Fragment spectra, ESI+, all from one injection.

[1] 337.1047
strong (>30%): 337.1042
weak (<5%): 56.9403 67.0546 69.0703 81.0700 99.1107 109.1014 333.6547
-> Best ion formula, uncertain: C18H18NaO5+. Estimated probability 0.50. Elutes at 2.5 min.

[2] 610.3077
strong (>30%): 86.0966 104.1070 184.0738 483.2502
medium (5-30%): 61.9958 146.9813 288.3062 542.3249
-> Low-mass fragments fit 104.1070 C5H14NO+, 86.0966 C5H12N+. Elutes at 2.5 min.

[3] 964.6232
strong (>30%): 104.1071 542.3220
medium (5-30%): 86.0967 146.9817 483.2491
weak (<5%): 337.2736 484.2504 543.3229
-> Low-mass fragments fit 104.1071 C5H14NO+, 86.0967 C5H12N+. Elutes at 2.5 min.
